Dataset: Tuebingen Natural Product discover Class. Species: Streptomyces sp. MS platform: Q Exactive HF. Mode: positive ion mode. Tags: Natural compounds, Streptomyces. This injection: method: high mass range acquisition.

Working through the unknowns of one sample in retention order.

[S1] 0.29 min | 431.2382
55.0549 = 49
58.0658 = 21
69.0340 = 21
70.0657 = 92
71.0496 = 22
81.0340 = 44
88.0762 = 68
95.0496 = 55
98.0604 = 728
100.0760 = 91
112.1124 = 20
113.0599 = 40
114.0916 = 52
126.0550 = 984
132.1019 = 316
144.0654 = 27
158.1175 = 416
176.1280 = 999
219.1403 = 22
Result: Best ion formula, uncertain: C20H35N2O8+. This ion alone may not settle the call. Estimated probability 0.57.
Peak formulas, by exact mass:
- 55.0549 C4H7+
- 70.0657 C4H8N+
- 81.0340 C5H5O+
- 88.0762 C4H10NO+
- 95.0496 C6H7O+
- 98.0604 C5H8NO+
- 100.0760 C5H10NO+
- 113.0599 C6H9O2+
- 114.0916 C6H12NO+
- 126.0550 C6H8NO2+
- 132.1019 C6H14NO2+
- 158.1175 C8H16NO2+
- 176.1280 C8H18NO3+

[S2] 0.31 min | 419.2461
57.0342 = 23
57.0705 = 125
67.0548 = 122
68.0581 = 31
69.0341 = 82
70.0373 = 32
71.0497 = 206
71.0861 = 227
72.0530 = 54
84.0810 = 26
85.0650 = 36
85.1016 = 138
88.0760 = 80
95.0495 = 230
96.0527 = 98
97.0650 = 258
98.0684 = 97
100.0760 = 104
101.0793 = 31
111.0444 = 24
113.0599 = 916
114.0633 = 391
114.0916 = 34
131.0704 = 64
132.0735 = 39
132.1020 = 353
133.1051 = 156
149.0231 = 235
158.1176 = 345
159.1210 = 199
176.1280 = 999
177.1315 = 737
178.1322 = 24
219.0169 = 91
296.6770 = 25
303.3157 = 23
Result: Small ions: 158.1176 C8H16NO2+, 149.0231 C8H5O3+, 132.1020 C6H14NO2+, 131.0704 C6H11O3+, 113.0599 C6H9O2+, 100.0760 C5H10NO+, 97.0650 C6H9O+, 95.0495 C6H7O+, 88.0760 C4H10NO+, 85.1016 C6H13+, 71.0497 C4H7O+, 67.0548 C5H7+. Commonly read as 149.0231 (phthalate), though other structures fit.

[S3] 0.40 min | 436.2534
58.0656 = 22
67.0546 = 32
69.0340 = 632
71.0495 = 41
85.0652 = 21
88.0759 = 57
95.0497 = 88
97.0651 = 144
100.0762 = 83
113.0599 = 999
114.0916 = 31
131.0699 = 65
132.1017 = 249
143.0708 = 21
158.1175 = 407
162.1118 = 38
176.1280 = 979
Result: Tentatively CC1OC(OC2C(O)CC(OC3C(C)OC(O)CC3N(C)C)OC2C)CC(O)C1O or a related isomer (C20H37NO9, [M+H]+). Likely class: Organooxygen compounds. Estimated probability 0.51.
Candidates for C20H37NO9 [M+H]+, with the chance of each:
- CC1OC(OC2C(O)CC(OC3C(C)OC(O)CC3N(C)C)OC2C)CC(O)C1O 31%
- other 69%
Peak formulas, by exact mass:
- 69.0340 C4H5O+
- 71.0495 C4H7O+
- 88.0759 C4H10NO+
- 95.0497 C6H7O+
- 97.0651 C6H9O+
- 100.0762 C5H10NO+
- 113.0599 C6H9O2+
- 131.0699 C6H11O3+
- 132.1017 C6H14NO2+
- 158.1175 C8H16NO2+
- 176.1280 C8H18NO3+

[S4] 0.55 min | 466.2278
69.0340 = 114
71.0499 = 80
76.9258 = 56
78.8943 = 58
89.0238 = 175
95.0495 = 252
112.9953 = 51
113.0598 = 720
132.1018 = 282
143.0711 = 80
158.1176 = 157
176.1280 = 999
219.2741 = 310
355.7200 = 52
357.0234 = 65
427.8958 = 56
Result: Small ions: 158.1176 C8H16NO2+, 132.1018 C6H14NO2+, 113.0598 C6H9O2+, 95.0495 C6H7O+, 89.0238 C3H5O3+, 69.0340 C4H5O+.

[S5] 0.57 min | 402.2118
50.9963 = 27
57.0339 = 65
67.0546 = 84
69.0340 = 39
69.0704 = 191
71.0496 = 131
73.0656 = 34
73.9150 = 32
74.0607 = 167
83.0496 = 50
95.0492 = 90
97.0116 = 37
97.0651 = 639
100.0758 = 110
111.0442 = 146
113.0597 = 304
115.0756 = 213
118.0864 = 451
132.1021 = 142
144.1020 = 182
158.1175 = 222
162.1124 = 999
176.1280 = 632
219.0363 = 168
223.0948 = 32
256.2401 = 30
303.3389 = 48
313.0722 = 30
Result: Best ion formula, uncertain: C19H32NO8+. Estimated probability 0.86.
Peak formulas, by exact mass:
- 57.0339 C3H5O+
- 67.0546 C5H7+
- 69.0704 C5H9+
- 71.0496 C4H7O+
- 74.0607 C3H8NO+
- 83.0496 C5H7O+
- 95.0492 C6H7O+
- 97.0651 C6H9O+
- 100.0758 C5H10NO+
- 111.0442 C6H7O2+
- 113.0597 C6H9O2+
- 115.0756 C6H11O2+
- 118.0864 C5H12NO2+
- 132.1021 C6H14NO2+
- 144.1020 C7H14NO2+
- 158.1175 C8H16NO2+
- 162.1124 C7H16NO3+
- 176.1280 C8H18NO3+

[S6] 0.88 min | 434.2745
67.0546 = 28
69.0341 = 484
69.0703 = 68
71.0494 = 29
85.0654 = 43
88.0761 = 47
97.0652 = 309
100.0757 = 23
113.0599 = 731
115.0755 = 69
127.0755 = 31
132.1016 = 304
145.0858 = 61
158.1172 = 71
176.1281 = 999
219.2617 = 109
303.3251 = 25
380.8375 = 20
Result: Likely formula C21H39NO8 ([M+H]+, ion C21H40NO8+). Likely class: Organooxygen compounds. Estimated probability 0.86.
Peak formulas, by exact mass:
- 69.0341 C4H5O+
- 69.0703 C5H9+
- 85.0654 C5H9O+
- 88.0761 C4H10NO+
- 97.0652 C6H9O+
- 113.0599 C6H9O2+
- 115.0755 C6H11O2+
- 132.1016 C6H14NO2+
- 145.0858 C7H13O3+
- 158.1172 C8H16NO2+
- 176.1281 C8H18NO3+

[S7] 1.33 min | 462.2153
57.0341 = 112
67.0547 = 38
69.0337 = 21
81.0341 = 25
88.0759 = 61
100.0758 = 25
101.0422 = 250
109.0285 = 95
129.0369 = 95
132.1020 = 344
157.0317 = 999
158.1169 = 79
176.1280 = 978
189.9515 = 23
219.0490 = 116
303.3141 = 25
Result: Small ions: 132.1020 C6H14NO2+, 109.0285 C6H5O2+, 88.0759 C4H10NO+. Formula candidates: C21H36NO8S+ 0.40.

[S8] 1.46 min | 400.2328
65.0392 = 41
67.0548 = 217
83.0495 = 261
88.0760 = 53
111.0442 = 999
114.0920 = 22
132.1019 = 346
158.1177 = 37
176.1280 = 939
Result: Best ion formula, uncertain: C20H34NO7+. Estimated probability 0.86.
Peak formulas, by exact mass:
- 65.0392 C5H5+
- 67.0548 C5H7+
- 83.0495 C5H7O+
- 88.0760 C4H10NO+
- 111.0442 C6H7O2+
- 132.1019 C6H14NO2+
- 176.1280 C8H18NO3+

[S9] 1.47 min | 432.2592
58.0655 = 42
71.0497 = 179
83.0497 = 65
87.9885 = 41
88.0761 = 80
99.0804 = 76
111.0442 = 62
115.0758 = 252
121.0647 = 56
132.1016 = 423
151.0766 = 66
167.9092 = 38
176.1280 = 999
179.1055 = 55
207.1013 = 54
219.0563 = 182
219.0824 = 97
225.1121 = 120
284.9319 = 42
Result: Formula candidates: C21H38NO8+ 0.80. If C21H38NO8+: peaks explained: 225.1121 C12H17O4+, 207.1013 C12H15O3+, 176.1280 C8H18NO3+, 151.0766 C9H11O2+, 121.0647 C8H9O+, 115.0758 C6H11O2+, 111.0442 C6H7O2+, 99.0804 C6H11O+, 83.0497 C5H7O+, 71.0497 C4H7O+.

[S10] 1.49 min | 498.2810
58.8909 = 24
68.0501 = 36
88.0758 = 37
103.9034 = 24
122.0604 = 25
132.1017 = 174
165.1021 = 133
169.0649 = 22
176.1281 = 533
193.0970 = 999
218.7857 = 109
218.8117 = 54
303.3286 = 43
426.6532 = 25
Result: Small ions: 165.1021 C9H13N2O+, 132.1017 C6H14NO2+. Formula candidates: C24H40N3O8+ 0.12.

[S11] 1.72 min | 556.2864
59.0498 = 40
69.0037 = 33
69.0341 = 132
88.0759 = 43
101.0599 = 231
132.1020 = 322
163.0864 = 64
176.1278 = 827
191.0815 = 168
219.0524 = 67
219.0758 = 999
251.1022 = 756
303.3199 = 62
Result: Small ions: 163.0864 C9H11N2O+, 132.1020 C6H14NO2+, 101.0599 C5H9O2+.

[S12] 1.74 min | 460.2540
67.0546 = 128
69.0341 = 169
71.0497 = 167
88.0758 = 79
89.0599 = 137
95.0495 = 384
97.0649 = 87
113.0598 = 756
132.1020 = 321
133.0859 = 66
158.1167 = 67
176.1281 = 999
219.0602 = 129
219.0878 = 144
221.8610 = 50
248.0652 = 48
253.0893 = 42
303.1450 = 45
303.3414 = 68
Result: Small ions: 133.0859 C6H13O3+, 132.1020 C6H14NO2+, 113.0598 C6H9O2+, 97.0649 C6H9O+, 95.0495 C6H7O+, 89.0599 C4H9O2+, 88.0758 C4H10NO+, 71.0497 C4H7O+, 69.0341 C4H5O+, 67.0546 C5H7+.

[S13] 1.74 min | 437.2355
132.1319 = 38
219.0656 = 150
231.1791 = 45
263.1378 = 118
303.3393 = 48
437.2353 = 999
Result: Composition C18H38NaO10+; not identified further. This ion alone may not settle the call.

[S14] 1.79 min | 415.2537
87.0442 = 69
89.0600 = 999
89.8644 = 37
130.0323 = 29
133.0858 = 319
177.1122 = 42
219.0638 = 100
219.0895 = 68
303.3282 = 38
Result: [M+H]+ of C18H38O10, probably Nonaethylene glycol, OCCOCCOCCOCCOCCOCCOCCOCCOCCO. Likely class: Organooxygen compounds. Estimated probability 0.90.
Candidates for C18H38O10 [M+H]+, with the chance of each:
- Nonaethylene glycol, OCCOCCOCCOCCOCCOCCOCCOCCOCCO 90%
- other 10%
Peak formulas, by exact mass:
- 87.0442 C4H7O2+
- 89.0600 C4H9O2+ (*CCOCCO)
- 133.0858 C6H13O3+ (*CCOCCOCCO)
- 177.1122 C8H17O4+ (*CCOCCOCCOCCO)

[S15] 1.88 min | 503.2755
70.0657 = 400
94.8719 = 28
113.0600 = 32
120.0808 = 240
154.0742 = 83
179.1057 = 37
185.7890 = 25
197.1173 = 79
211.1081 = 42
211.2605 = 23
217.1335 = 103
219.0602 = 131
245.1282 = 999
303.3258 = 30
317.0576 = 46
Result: Small ions: 120.0808 C8H10N+, 70.0657 C4H8N+. Commonly read as 120.0808 (phenylalanine immonium), 70.0657 (proline immonium), though other structures fit.

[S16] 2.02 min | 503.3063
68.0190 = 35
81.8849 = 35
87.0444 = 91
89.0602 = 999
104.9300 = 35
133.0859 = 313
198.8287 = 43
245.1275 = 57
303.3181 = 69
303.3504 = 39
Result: [M+H]+ of C22H46O12, probably undecaethylene glycol, OCCOCCOCCOCCOCCOCCOCCOCCOCCOCCOCCO. Likely class: Organooxygen compounds. Estimated probability 0.85.
Candidates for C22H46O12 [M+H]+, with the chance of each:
- undecaethylene glycol, OCCOCCOCCOCCOCCOCCOCCOCCOCCOCCOCCO 85%
- other 15%
Peak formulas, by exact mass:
- 87.0444 C4H7O2+
- 89.0602 C4H9O2+ (*CCOCCO)
- 133.0859 C6H13O3+ (*CCOCCOCCO)
